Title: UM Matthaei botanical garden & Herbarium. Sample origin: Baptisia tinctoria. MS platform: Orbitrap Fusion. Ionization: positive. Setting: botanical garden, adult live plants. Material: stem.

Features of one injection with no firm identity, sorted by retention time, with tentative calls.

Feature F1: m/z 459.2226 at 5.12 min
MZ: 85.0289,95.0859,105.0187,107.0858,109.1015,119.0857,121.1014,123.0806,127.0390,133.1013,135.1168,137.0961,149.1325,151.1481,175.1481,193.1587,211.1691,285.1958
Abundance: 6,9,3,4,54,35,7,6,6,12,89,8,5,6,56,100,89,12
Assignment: [M+H]+ of C22H34O10; a weak lead is CC1=CC(=O)CC(C)(C)C1CCC(C)OC1OC(COC(=O)CC(=O)O)C(O)C(O)C1O or something close to it. (p = 0.70).
Possible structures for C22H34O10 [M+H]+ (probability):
  70% CC1=CC(=O)CC(C)(C)C1CCC(C)OC1OC(COC(=O)CC(=O)O)C(O)C(O)C1O
  30% other
Assigned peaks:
  85.0289 C4H5O2+
  95.0859 C7H11+
  107.0858 C8H11+
  109.1015 C8H13+
  119.0857 C9H11+
  121.1014 C9H13+
  123.0806 C8H11O+
  127.0390 C6H7O3+
  133.1013 C10H13+
  135.1168 C10H15+
  137.0961 C9H13O+
  149.1325 C11H17+
  151.1481 C11H19+
  175.1481 C13H19+
  193.1587 C13H21O+
  211.1691 C13H23O2+

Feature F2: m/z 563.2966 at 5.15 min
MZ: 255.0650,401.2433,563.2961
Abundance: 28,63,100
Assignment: Best ion formula, uncertain: C29H43N2O9+. (p = 0.51).
Assigned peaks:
  255.0650 C15H11O4+
  401.2433 C23H33N2O4+
  563.2961 precursor

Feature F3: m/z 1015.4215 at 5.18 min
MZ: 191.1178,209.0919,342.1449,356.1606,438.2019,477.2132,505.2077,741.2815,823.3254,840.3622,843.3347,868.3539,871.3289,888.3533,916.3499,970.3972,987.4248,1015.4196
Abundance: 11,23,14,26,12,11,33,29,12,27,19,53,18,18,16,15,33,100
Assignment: Best ion formula, uncertain: C53H59N8O13+. (p = 0.56).
Assigned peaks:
  191.1178 C11H15N2O+
  209.0919 C10H13N2O3+
  342.1449 C18H20N3O4+
  356.1606 C19H22N3O4+
  438.2019 C24H28N3O5+
  741.2815 C44H41N2O9+
  843.3347 C46H47N6O10+
  916.3499 C48H50N7O12+ loss of C5H9NO
  970.3972 C52H56N7O12+ loss of CH3NO
  987.4248 C52H59N8O12+ loss of CO
  1015.4196 precursor

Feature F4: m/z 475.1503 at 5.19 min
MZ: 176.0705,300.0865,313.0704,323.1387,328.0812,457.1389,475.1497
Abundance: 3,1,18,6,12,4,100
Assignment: Precursor loses H2O to 457.1389. Formula candidates: C26H23N2O7+, score 0.87. If right, neutral C26H22N2O7, [M+H]+. Assuming C26H23N2O7+: peaks explained: 457.1389 C26H21N2O6+, 328.0812 C17H14NO6+, 323.1387 C19H19N2O3+, 313.0704 C17H13O6+, 176.0705 C10H10NO2+.

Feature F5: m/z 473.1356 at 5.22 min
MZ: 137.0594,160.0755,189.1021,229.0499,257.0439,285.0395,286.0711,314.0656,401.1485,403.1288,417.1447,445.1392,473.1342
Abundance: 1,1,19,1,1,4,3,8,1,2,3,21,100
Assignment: Formula candidates: C16H30N2O10PS+, score 0.15.

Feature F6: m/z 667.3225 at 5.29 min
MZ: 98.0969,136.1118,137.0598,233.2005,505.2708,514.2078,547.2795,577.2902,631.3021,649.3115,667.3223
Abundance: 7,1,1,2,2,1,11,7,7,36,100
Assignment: Precursor loses H2O to 649.3115, 2 H2O to 631.3021. Formula candidates: C36H47N2O10+, score 0.65. If right, neutral C36H46N2O10, [M+H]+. Assuming C36H47N2O10+: fragments: 649.3115 C36H45N2O9+, 631.3021 C36H43N2O8+, 577.2902 C33H41N2O7+, 547.2795 C32H39N2O6+, 505.2708 C30H37N2O5+, 233.2005 C15H25N2+, 98.0969 C6H12N+.

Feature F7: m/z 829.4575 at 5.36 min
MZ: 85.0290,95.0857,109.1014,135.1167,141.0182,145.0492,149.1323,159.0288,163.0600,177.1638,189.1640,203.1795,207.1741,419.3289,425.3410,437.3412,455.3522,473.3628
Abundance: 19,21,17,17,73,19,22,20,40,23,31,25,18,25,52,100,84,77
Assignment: [M+H]+ of C42H68O16; a weak lead is CC1(CO)CC2C3=CCC4C5(C)CCC(OC6OC(C(=O)O)C(O)C(O)C6OC6OC(CO)C(O)C(O)C6O)C(C)(CO)C5CCC4(C)C3(C)CCC2(C)C(O)C1O or something close to it. (p = 0.51).
Assigned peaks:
  85.0290 C4H5O2+
  95.0857 C7H11+
  109.1014 C8H13+
  135.1167 C10H15+
  141.0182 C6H5O4+
  145.0492 C6H9O4+
  149.1323 C11H17+
  159.0288 C6H7O5+
  163.0600 C6H11O5+
  177.1638 C13H21+
  189.1640 C14H21+
  203.1795 C15H23+
  207.1741 C14H23O+
  425.3410 C29H45O2+
  437.3412 C30H45O2+
  455.3522 C30H47O3+
  473.3628 C30H49O4+

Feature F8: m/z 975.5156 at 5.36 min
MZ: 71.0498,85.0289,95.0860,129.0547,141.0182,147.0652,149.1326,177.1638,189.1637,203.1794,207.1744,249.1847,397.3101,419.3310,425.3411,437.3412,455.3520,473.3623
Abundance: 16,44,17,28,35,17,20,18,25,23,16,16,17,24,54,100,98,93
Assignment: [M+H]+ of C48H78O20; a weak lead is CC1OC(OC2C(OC3C(OC4CCC5(C)C(CCC6(C)C5CC=C5C7CC(C)(CO)C(O)C(O)C7(C)CCC56C)C4(C)CO)OC(C(=O)O)C(O)C3O)OC(CO)C(O)C2O)C(O)C(O)C1O or something close to it. (p = 0.52).
Assigned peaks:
  71.0498 C4H7O+
  85.0289 C4H5O2+
  95.0860 C7H11+
  129.0547 C6H9O3+
  141.0182 C6H5O4+
  147.0652 C6H11O4+
  149.1326 C11H17+
  177.1638 C13H21+
  189.1637 C14H21+
  203.1794 C15H23+
  207.1744 C14H23O+
  249.1847 C16H25O2+
  397.3101 C27H41O2+
  419.3310 C30H43O+
  425.3411 C29H45O2+
  437.3412 C30H45O2+
  455.3520 C30H47O3+
  473.3623 C30H49O4+

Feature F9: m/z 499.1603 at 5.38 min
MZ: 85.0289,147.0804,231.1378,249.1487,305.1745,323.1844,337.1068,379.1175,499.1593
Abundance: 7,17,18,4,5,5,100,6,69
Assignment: Best ion formula, uncertain: C26H27O10+. Possibly formed in the source. (p = 0.80).
Assigned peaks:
  85.0289 C4H5O2+
  147.0804 C10H11O+
  231.1378 C15H19O2+
  337.1068 C20H17O5+
  379.1175 C22H19O6+
  499.1593 precursor

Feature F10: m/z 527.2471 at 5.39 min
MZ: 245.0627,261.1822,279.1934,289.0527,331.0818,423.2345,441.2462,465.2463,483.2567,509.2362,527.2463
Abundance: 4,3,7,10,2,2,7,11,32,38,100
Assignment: Likely formula C24H40O11 ([M+Na]+, ion C24H40NaO11+). (p = 0.74).
Assigned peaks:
  245.0627 C8H14NaO7+
  261.1822 C15H26NaO2+
  279.1934 C15H28NaO3+
  289.0527 C9H14NaO9+
  423.2345 C21H36NaO7+
  441.2462 C21H38NaO8+ loss of C3H2O3
  465.2463 C23H38NaO8+ loss of CH2O3
  483.2567 C23H40NaO9+ loss of CO2
  509.2362 C24H38NaO10+ loss of H2O
  527.2463 precursor

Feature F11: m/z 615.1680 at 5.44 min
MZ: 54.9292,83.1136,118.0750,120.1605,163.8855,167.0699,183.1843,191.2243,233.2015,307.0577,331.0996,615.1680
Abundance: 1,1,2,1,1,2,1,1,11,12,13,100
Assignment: [M+Na]+ of C28H32O14; a weak lead is Acacetin-7-O-rutinoside, COc1ccc(-c2cc(=O)c3c(O)cc(OC4OC(COC5OC(C)C(O)C(O)C5O)C(O)C(O)C4O)cc3o2)cc1 or something close to it. (p = 0.70).
Possible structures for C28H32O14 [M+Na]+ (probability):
  6% COc1cc(O)c2c(=O)cc(-c3ccc(OC4OC(COC5OC(C)C(O)C(O)C5O)C(O)C(O)C4O)cc3)oc2c1
  6% Biochanin A 7-O-rutinoside, COc1ccc(-c2coc3cc(OC4OC(COC5OC(C)C(O)C(O)C5O)C(O)C(O)C4O)cc(O)c3c2=O)cc1
  5% Acacetin-7-O-rutinoside, COc1ccc(-c2cc(=O)c3c(O)cc(OC4OC(COC5OC(C)C(O)C(O)C5O)C(O)C(O)C4O)cc3o2)cc1
  83% other
Assigned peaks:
  167.0699 C9H11O3+
  307.0577 C16H12NaO5+
  331.0996 C12H20NaO9+
  615.1680 precursor

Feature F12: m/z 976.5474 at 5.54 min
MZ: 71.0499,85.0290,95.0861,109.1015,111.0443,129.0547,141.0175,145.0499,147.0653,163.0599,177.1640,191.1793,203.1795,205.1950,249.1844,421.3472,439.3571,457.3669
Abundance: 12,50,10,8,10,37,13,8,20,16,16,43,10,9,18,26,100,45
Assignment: [M+NH4]+ of C48H78O19; a weak lead is CC1OC(OC2C(OC3C(OC4CCC5(C)C(CCC6(C)C5CC=C5C7CC(C)(CO)C(O)C(O)C7(C)CCC56C)C4(C)C)OC(C(=O)O)C(O)C3O)OC(CO)C(O)C2O)C(O)C(O)C1O or something close to it. (p = 0.51).
Assigned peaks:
  71.0499 C4H7O+
  85.0290 C4H5O2+
  95.0861 C7H11+
  109.1015 C8H13+
  111.0443 C6H7O2+
  129.0547 C6H9O3+
  141.0175 C6H5O4+
  145.0499 C6H9O4+
  147.0653 C6H11O4+
  163.0599 C6H11O5+
  177.1640 C13H21+
  191.1793 C14H23+
  203.1795 C15H23+
  205.1950 C15H25+
  249.1844 C16H25O2+
  421.3472 C30H45O+
  439.3571 C30H47O2+
  457.3669 C30H49O3+

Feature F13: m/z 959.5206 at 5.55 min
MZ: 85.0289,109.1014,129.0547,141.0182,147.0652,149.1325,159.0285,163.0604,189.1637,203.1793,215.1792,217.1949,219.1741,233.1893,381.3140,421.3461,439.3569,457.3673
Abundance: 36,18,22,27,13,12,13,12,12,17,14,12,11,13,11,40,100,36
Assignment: [M+H]+ of C48H78O19; a weak lead is soyasaponin A3, CC1OC(OC2C(OC3C(OC4CCC5(C)C(CCC6(C)C5CC=C5C7CC(C)(C)C(O)C(O)C7(C)CCC56C)C4(C)CO)OC(C(=O)O)C(O)C3O)OC(CO)C(O)C2O)C(O)C(O)C1O or something close to it. (p = 0.53).
Possible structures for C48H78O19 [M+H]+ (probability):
  20% CC1OC(OC2C(OC3C(OC4CCC5(C)C(CCC6(C)C5CC=C5C7CC(C)(CO)CC(O)C7(C)CCC56C)C4(C)CO)OC(C(=O)O)C(O)C3O)OC(CO)C(O)C2O)C(O)C(O)C1O
  10% soyasaponin A3, CC1OC(OC2C(OC3C(OC4CCC5(C)C(CCC6(C)C5CC=C5C7CC(C)(C)C(O)C(O)C7(C)CCC56C)C4(C)CO)OC(C(=O)O)C(O)C3O)OC(CO)C(O)C2O)C(O)C(O)C1O
  70% other
Assigned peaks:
  85.0289 C4H5O2+
  109.1014 C8H13+
  129.0547 C6H9O3+
  141.0182 C6H5O4+
  147.0652 C6H11O4+
  149.1325 C11H17+
  159.0285 C6H7O5+
  163.0604 C6H11O5+
  189.1637 C14H21+
  203.1793 C15H23+
  215.1792 C16H23+
  217.1949 C16H25+
  219.1741 C15H23O+
  233.1893 C16H25O+
  421.3461 C30H45O+
  439.3569 C30H47O2+
  457.3673 C30H49O3+

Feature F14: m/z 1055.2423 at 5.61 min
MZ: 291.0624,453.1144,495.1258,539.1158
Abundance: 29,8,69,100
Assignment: Composition C50H48NaO24+; not identified further. Some main peaks are unassigned, so the spectrum may be mixed.

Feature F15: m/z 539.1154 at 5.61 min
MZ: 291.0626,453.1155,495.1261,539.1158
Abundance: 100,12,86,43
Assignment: [M+Na]+ of C25H24O12; a weak lead is 6'-Malonyl Ononin, COc1ccc(-c2coc3cc(OC4OC(COC(=O)CC(=O)O)C(O)C(O)C4O)ccc3c2=O)cc1 or something close to it. (p = 0.64).
Possible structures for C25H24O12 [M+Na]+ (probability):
  64% 6'-Malonyl Ononin, COc1ccc(-c2coc3cc(OC4OC(COC(=O)CC(=O)O)C(O)C(O)C4O)ccc3c2=O)cc1
  36% other
Assigned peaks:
  291.0626 C16H12NaO4+
  453.1155 C22H22NaO9+ loss of C3H2O3
  495.1261 C24H24NaO10+ loss of CO2
  539.1158 precursor
